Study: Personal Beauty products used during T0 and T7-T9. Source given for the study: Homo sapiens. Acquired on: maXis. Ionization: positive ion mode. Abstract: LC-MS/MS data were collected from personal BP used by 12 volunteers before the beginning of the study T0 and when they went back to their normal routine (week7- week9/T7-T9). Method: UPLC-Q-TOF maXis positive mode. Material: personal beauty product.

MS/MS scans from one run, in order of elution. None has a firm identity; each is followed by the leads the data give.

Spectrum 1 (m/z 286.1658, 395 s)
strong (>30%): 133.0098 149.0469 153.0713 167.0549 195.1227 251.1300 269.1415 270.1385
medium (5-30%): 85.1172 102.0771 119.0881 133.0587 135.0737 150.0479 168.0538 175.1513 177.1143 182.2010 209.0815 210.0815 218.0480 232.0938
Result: Precursor loses H2O + NH3 to 251.1300.

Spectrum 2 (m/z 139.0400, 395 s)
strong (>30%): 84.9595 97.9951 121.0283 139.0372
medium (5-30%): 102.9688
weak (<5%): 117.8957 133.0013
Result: Tentative composition C7H7O3+. Confidence 0.89.
Possible structures for C7H6O3 [M+H]+ (probability): Salicylic acid, O=C(O)c1ccccc1O 0.07 | 4-hydroxy-4,5-dihydrocyclopenta[b]furan-6-one, O=C1CC(O)c2ccoc21 0.03 | 3-(furan-2-yl)prop-2-enoic acid, O=C(O)C=Cc1ccco1 0.03 | 2-acetyl-3-hydroxycyclopenta-2,4-dien-1-one, CC(=O)C1=C(O)C=CC1=O 0.03 | none of these 0.84
Annotated peaks: 139.0372 = precursor | 121.0283 = C7H5O2+ (loss of H2O)

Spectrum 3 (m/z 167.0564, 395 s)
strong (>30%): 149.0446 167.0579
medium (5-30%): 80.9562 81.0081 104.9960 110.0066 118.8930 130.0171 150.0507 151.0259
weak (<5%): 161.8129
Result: Tentative composition C6H7N4O2+.

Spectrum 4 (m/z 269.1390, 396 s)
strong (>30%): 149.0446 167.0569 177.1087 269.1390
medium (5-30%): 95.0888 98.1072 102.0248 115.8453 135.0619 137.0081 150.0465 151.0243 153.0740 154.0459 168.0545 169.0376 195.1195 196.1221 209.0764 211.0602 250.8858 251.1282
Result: Tentative composition C14H21O5+. The call may need more than this one scan. Some main peaks are unassigned, so the spectrum may be mixed.

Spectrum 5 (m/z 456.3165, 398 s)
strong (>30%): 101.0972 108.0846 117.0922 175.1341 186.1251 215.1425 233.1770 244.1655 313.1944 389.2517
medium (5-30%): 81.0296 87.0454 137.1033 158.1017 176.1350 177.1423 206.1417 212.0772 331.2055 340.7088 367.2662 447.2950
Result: Low-mass fragments fit 117.0922 C6H13O2+, 101.0972 C6H13O+.

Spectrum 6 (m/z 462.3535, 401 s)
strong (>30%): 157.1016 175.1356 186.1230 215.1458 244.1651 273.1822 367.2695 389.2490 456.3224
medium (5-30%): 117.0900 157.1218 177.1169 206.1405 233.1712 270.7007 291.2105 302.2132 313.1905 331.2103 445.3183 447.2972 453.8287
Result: Low-mass fragments fit 157.1016 C12H13+.

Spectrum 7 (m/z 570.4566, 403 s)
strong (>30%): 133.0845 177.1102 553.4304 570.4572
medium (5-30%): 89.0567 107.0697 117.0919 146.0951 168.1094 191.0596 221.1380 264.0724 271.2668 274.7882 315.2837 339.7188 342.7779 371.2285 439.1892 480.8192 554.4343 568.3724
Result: Tentative composition C29H64NO9+. The call may need more than this one scan.

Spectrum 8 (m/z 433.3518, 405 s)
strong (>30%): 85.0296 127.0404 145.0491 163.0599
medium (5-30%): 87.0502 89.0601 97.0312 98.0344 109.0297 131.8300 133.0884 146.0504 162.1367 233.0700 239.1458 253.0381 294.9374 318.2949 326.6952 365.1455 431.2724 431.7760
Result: Tentative composition C24H49O6+. Some main peaks are unassigned, so the spectrum may be mixed.
